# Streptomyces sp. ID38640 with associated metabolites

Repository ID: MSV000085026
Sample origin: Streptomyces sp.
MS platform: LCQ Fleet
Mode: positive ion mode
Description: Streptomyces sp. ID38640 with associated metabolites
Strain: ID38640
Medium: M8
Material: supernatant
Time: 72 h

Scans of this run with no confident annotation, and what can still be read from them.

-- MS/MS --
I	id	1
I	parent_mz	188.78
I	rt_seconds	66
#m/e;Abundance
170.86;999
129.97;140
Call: Likely inorganic or metal-containing ion. (p = 0.65)

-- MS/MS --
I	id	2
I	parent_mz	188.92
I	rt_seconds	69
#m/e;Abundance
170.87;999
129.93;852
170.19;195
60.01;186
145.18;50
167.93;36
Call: Likely inorganic or metal-containing ion. (p = 0.65)

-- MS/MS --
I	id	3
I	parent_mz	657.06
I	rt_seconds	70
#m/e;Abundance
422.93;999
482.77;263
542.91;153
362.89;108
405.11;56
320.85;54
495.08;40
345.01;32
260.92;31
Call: Likely inorganic or metal-containing ion. (p = 0.65)

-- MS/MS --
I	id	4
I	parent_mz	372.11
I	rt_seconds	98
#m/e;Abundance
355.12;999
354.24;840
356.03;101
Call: Best ion formula, uncertain: C19H19ClN3O3+.

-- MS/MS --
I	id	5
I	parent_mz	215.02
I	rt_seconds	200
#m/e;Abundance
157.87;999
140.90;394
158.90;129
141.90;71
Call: Likely inorganic or metal-containing ion. (p = 0.65)

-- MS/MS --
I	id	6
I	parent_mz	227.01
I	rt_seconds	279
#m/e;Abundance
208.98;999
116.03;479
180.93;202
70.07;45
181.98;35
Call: Likely inorganic or metal-containing ion. (p = 0.65)

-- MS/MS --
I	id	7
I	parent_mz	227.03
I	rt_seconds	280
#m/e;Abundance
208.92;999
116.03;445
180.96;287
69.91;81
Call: Likely inorganic or metal-containing ion. (p = 0.65)

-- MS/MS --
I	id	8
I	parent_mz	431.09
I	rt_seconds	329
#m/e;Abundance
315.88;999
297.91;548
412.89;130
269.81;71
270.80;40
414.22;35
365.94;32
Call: Likely inorganic or metal-containing ion. (p = 0.65)
